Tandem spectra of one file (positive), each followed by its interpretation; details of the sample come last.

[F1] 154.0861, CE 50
strong (>30%): 154.087 [precursor] 108.081 [C7H10N+ (CH2O2 lost)] 136.075 [C8H10NO+ (H2O lost)]
medium (5-30%): 52.900 54.894
Identity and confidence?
Ion C8H12NO2+, likely [M+H]+ of C8H11NO2; structure open. Estimated probability 0.86. RT = 1193 s.
Structure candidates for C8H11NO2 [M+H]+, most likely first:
  4-Deoxypyridoxine, Cc1ncc(CO)c(C)c1O 41%
  C=C1C(=O)N2CCCC2C1O 7%
  C=CC1(O)CC(NC)=CC1=O (in silico) 3%
  something else 49%

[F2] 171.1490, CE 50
strong (>30%): 89.071 [C3H9N2O+ (C6H10 lost)] 72.044 [C3H6NO+ (C6H13N lost)] 141.255 84.045 [C4H6NO+ (C5H13N lost)] 60.330
Which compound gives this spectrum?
Ion C9H19N2O+, likely [M+H]+ of C9H18N2O; structure open. Class: Organic carbonic acids and derivatives. Estimated probability 0.92. RT = 1193 s

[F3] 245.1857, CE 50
strong (>30%): 86.096 [C5H12N+ (C7H13NO3 lost)]
medium (5-30%): 70.065 [C4H8N+ (C8H17NO3 lost)] 120.081 [C8H10N+ (C4H15NO3 lost)] 69.070 [C5H9+ (C7H16N2O3 lost)] 181.097
weak (<5%): 98.060 [C5H8NO+ (C7H17NO2 lost)] 58.065 [C3H8N+ (C9H17NO3 lost)] 154.074
Identity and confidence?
[M+H]+ of C12H24N2O3; a weak lead is H-Leu-Ile-OH, CCC(C)C(NC(=O)C(N)CC(C)C)C(=O)O or something close to it. Class: Carboxylic acids and derivatives. Estimated probability 0.57. RT = 1193 s

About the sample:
Source: Escherichia coli
Acquired on: Thermo Orbitrap Exploris 240
Sample metadata: material: culture supernatant; strain: clinical isolate; dose: 4x MIC; time: 2 h
Data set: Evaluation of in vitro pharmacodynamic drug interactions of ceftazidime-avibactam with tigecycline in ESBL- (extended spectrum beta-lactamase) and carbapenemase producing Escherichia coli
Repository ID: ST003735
